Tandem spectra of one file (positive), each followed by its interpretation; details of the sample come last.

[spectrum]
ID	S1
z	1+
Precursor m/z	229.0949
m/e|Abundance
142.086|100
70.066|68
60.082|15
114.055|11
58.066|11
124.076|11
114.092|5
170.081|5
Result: Best ion formula, uncertain: C11H14N2NaO2+. This ion alone may not settle the call. The spectrum may be mixed. Retention 4.6 min. CE 40.
Annotated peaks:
- 58.066: C3H8N+
- 60.082: C3H10N+
- 70.066: C4H8N+
- 114.055: C5H8NO2+
- 114.092: C6H12NO+
- 124.076: C7H10NO+
- 142.086: C7H12NO2+ (C4H2NNa lost)

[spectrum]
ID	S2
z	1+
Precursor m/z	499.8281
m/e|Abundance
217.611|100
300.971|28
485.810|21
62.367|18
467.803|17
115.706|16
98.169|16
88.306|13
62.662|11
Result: Reads as inorganic or metal-containing ion. A better scan would help confirm this. Retention 4.6 min. CE 40.

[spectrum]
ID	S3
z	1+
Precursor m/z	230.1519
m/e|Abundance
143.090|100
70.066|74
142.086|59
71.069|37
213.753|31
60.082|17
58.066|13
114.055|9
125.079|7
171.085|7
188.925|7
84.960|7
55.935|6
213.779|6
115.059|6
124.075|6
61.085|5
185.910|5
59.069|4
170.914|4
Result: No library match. No confident formula. Low-mass fragments fit 114.055 C5H8NO2+, 70.066 C4H8N+, 60.082 C3H10N+, 58.066 C3H8N+. Commonly read as 70.066 (proline immonium), though other structures fit. The spectrum may be mixed. Retention 4.6 min. CE 40.

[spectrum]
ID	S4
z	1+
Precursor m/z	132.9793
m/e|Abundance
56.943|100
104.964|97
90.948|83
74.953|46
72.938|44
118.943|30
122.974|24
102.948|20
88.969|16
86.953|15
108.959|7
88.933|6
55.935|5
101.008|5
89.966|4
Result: Reads as inorganic or metal-containing ion. The spectrum may be mixed. Retention 4.6 min. CE 40.

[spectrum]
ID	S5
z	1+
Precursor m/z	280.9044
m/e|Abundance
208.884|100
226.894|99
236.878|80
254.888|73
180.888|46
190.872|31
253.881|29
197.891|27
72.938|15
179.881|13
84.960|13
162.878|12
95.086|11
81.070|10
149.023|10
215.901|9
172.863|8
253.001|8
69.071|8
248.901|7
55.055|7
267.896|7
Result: Reads as inorganic or metal-containing ion. The spectrum may be mixed. Retention 4.6 min. CE 40.

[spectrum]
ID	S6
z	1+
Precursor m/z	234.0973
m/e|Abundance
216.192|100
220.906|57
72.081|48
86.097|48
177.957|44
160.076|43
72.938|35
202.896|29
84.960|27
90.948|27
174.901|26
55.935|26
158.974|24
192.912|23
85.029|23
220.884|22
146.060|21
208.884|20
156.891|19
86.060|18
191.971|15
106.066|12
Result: Best ion formula, uncertain: C9H16NO6+. This spectrum alone may not be enough to confirm it. Much of the strong signal is not assigned to this ion. The spectrum may be mixed. Retention 4.6 min. CE 40.

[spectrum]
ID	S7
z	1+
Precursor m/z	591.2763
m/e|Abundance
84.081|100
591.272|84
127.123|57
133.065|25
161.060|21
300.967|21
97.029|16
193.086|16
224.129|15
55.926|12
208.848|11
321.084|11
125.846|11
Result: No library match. No confident formula. Low-mass fragments fit 127.123 C7H15N2+, 97.029 C5H5O2+, 84.081 C5H10N+. Commonly read as 84.081 (lysine or pipecolate immonium), though other structures fit. Retention 4.6 min. CE 40.

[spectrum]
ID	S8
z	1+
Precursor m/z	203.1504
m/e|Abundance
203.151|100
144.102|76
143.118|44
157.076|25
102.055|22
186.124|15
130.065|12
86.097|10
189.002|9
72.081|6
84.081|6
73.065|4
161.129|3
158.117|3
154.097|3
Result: C8H19N4O2+; most likely C8H18N4O2 as [M+H]+. No structure assigned. The spectrum may be mixed. Retention 4.6 min. CE 40.
Annotated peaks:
- 72.081: C4H10N+
- 73.065: C4H9O+
- 84.081: C5H10N+
- 86.097: C5H12N+
- 102.055: C4H8NO2+
- 143.118: C7H15N2O+ (CH4N2O lost)
- 144.102: C7H14NO2+ (CH5N3 lost)
- 154.097: C7H12N3O+ (CH7NO lost)
- 161.129: C7H17N2O2+ (CH2N2 lost)
- 186.124: C8H16N3O2+ (NH3 lost)
- 203.151: C8H19N4O2+ precursor
Ranked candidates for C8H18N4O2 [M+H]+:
- COCC(=O)NCCCCNC(=N)N (in silico) (16%)
- CC(O)C(=O)NCCCCNC(=N)N (in silico) (4%)
- other (80%)

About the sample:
Species: Triticum aestivum
Instrument: Thermo Q Exactive HF-X Orbitrap
Strain: Zhengmai 7698
Method: positive polarity, C18
Material: grain
Extract: 80% methanol
Sample: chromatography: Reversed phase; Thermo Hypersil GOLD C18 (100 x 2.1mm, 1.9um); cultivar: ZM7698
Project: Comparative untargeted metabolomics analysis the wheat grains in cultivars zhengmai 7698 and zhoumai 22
